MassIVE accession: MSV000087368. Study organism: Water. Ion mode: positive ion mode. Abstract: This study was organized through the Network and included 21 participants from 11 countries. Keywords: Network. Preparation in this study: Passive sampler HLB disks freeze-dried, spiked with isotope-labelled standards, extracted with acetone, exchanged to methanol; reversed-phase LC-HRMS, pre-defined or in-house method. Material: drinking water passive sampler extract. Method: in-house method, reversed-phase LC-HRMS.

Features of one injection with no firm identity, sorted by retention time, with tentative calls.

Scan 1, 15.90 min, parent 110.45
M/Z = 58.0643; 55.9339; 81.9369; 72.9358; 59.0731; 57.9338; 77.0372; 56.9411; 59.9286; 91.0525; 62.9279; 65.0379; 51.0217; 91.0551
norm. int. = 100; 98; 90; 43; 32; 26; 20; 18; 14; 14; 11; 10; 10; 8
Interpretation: Not annotated.

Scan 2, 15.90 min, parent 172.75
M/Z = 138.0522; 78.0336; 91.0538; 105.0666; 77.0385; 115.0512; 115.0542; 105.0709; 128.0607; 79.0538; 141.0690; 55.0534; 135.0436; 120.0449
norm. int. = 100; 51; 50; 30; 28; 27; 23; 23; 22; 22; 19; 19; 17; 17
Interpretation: No annotation.

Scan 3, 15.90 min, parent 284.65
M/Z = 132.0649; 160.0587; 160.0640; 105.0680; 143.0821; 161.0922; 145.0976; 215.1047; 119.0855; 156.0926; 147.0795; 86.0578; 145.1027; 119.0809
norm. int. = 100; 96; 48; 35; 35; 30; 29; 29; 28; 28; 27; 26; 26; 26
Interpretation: No confident match or formula.

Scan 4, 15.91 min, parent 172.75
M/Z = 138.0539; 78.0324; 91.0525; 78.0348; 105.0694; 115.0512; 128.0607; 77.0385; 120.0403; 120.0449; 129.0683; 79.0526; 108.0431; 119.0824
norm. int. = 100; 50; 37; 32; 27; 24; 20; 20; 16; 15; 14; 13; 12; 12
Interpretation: Unassigned.

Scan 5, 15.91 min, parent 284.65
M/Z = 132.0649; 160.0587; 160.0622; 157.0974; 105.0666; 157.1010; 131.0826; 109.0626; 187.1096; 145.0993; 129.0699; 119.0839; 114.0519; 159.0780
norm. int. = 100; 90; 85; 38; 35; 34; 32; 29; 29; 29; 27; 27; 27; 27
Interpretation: Unassigned.

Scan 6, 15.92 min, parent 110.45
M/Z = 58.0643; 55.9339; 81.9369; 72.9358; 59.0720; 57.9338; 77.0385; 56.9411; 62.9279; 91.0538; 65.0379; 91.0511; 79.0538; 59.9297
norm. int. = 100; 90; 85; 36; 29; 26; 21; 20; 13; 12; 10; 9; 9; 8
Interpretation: Unassigned.

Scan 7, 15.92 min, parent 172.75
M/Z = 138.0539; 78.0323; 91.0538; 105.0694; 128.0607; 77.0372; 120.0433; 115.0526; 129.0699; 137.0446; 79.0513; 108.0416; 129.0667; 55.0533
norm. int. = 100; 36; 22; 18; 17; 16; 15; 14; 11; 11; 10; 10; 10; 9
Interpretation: Not annotated.

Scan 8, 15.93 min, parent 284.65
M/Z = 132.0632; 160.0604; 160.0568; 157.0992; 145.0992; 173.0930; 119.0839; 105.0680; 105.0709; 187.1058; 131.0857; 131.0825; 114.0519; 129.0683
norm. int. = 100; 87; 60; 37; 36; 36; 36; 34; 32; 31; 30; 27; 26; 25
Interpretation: Unknown.

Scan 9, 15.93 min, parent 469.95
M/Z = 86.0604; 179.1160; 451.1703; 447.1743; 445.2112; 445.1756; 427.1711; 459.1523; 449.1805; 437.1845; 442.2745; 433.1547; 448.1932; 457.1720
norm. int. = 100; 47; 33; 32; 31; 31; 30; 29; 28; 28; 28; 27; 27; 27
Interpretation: By mass alone: 86.0604 C4H8NO+.

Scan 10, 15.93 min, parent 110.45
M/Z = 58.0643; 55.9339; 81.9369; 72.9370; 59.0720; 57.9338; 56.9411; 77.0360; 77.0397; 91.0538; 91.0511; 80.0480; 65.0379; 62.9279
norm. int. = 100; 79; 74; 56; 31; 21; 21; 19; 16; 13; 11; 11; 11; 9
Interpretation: Unassigned.

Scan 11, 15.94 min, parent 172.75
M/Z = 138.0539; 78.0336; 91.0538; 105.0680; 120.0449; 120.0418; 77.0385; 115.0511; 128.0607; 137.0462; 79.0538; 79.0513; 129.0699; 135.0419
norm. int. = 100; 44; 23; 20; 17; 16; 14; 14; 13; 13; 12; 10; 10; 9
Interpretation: No confident match or formula.

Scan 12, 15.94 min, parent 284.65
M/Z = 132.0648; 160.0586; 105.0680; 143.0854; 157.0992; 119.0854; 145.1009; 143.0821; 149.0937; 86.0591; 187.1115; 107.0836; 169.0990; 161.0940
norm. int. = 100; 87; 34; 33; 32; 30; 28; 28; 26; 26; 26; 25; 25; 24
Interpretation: Unknown.

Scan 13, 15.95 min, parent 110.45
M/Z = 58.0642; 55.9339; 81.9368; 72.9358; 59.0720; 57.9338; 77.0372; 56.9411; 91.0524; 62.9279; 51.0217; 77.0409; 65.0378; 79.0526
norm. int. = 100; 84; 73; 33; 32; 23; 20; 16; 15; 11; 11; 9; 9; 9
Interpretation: No annotation.

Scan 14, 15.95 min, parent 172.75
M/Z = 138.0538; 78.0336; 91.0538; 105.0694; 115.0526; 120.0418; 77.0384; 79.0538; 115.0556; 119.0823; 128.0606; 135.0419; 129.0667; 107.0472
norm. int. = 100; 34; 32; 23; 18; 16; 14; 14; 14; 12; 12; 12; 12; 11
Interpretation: Unknown.

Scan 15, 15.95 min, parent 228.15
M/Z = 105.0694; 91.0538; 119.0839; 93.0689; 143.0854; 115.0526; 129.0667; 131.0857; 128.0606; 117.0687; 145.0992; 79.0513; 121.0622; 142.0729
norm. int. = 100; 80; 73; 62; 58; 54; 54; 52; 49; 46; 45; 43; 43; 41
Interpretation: By mass alone: 143.0854 C11H11+, 131.0857 C10H11+.

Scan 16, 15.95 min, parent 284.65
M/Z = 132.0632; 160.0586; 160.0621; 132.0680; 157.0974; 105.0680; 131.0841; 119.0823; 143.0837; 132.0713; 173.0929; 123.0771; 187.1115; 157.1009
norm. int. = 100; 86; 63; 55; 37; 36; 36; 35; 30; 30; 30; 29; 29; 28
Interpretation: No confident match or formula.

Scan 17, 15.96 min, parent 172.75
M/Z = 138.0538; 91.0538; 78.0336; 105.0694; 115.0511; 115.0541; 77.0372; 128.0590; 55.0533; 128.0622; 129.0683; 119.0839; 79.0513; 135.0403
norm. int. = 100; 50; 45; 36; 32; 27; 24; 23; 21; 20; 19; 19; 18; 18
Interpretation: Not annotated.

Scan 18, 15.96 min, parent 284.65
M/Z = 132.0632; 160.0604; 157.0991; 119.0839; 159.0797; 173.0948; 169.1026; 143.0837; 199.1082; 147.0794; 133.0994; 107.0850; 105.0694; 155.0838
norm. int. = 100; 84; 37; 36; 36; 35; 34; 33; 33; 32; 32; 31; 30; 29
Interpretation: Unassigned.

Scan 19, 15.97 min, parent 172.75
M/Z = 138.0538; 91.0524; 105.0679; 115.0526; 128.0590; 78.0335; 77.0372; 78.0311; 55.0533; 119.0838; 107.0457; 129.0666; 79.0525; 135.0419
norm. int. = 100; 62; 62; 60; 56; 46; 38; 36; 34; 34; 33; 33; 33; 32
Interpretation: No annotation.

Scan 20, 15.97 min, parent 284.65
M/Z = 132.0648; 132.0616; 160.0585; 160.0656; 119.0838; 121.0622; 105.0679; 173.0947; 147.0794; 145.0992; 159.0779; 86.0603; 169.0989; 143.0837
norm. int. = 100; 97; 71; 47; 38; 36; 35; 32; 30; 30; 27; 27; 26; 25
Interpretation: Unassigned.

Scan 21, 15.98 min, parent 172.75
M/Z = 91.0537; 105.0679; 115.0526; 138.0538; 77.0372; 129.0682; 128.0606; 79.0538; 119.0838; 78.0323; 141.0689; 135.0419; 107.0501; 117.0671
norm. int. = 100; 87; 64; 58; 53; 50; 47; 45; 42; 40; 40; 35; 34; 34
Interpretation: Unassigned.

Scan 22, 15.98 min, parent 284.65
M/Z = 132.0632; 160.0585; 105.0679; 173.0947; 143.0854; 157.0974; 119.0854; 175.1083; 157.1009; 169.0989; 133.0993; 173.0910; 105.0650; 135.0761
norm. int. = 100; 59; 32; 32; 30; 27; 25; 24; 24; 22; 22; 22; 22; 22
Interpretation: Unassigned.

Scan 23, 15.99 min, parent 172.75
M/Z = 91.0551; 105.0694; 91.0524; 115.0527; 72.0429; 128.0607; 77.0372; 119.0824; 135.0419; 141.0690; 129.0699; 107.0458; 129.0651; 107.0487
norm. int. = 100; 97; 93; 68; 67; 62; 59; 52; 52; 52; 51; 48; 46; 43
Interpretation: Not annotated.

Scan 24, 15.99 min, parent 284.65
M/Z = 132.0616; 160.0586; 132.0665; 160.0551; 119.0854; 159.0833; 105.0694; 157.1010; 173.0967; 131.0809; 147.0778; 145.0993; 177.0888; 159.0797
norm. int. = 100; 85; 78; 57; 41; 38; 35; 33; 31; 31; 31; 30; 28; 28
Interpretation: No annotation.

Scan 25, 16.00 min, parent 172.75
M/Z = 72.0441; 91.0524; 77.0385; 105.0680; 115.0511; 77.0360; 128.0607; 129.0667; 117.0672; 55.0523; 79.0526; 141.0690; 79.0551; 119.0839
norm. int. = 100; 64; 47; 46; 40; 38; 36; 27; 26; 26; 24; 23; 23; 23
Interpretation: Unassigned.

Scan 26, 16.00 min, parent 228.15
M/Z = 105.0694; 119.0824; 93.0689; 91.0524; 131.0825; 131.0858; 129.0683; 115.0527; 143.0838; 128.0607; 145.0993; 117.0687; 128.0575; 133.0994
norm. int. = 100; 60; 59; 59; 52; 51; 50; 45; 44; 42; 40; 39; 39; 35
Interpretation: By mass alone: 131.0858 C10H11+.

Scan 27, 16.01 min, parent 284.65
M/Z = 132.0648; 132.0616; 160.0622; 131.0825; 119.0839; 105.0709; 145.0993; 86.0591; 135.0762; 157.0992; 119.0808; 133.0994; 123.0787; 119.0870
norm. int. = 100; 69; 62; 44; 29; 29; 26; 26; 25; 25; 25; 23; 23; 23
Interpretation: Unassigned.

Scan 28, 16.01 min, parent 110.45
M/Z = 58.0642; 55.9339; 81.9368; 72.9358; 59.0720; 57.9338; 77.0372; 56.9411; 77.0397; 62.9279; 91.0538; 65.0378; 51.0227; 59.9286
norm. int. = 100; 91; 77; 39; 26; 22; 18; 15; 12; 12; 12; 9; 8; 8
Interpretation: No confident match or formula.

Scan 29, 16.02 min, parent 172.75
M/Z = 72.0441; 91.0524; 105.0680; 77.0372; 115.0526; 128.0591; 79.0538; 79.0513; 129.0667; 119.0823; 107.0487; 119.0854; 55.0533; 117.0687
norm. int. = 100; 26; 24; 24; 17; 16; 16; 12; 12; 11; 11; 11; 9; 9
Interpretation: Unassigned.
